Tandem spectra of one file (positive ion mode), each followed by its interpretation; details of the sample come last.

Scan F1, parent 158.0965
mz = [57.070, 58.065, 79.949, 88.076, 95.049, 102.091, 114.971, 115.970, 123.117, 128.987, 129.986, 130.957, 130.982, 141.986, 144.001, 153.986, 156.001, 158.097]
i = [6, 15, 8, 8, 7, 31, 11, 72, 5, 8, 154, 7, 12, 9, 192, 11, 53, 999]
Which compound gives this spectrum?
Ion formula probably C11H12N+. The call may need more than this one scan. Elutes at 3.5 min.

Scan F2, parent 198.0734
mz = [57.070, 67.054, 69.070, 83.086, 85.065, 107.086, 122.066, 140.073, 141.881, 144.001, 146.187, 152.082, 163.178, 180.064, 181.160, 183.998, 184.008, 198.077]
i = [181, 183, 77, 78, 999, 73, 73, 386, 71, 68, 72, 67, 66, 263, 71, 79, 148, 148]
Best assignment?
Ion formula probably C7H13NNaO4+. Confidence 0.63. Elutes at 3.5 min.
Assigned peaks: 180.064 = C7H11NNaO3+ (H2O lost); 85.065 = C5H9O+; 83.086 = C6H11+; 69.070 = C5H9+; 67.054 = C5H7+; 57.070 = C4H9+

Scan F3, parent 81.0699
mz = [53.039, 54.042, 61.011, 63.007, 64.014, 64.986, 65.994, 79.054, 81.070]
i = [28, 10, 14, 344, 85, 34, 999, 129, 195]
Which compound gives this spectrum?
Composition C6H9+; not identified further. Possibly formed in the source. Elutes at 3.5 min.

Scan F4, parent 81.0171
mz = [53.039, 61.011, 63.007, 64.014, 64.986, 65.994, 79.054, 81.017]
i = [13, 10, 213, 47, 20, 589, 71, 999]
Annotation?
Mass differences fit H2O to 63.007. Elutes at 3.5 min.

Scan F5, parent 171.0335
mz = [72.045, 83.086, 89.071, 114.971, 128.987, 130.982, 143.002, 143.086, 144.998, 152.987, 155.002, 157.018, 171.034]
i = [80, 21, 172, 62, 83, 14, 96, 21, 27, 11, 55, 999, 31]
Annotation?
Probably not a sample metabolite as such: calcium adduct ion, CaC7H10NNa+. Confidence 0.72. Elutes at 3.5 min.

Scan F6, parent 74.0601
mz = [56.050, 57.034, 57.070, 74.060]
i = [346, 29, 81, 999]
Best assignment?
Ion C3H8NO+, likely [M+H]+ of C3H7NO; structure open. Confidence 0.92. Elutes at 3.5 min.
Chance of each structure for C3H7NO [M+H]+: Aminoacetone, CC(=O)CN, p=51%; not listed, p=49%
Assigned peaks: 74.060 = precursor; 57.034 = C3H5O+ (NH3 lost); 56.050 = C3H6N+ (H2O lost)

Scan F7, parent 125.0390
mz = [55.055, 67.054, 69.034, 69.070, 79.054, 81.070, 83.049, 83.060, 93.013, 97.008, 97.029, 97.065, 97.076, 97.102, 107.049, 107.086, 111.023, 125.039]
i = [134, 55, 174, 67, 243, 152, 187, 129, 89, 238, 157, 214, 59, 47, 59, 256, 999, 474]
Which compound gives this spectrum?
Mass differences fit C2H4 to 97.008. Elutes at 3.5 min.

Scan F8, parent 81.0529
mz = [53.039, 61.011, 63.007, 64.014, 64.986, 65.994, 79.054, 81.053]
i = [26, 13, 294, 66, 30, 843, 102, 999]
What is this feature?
Ion formula probably C5H6N+. The selected precursor is its M+1 isotope peak. Elutes at 3.6 min.

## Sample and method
Instrument: Q Exactive HF
Preparation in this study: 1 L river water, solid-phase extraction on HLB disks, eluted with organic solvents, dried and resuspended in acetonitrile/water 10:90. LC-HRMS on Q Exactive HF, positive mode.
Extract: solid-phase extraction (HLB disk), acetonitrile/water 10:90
Setting: river, Luxembourg monitoring
Material: river surface water
Method: LC-HRMS Q Exactive HF, positive mode
Project: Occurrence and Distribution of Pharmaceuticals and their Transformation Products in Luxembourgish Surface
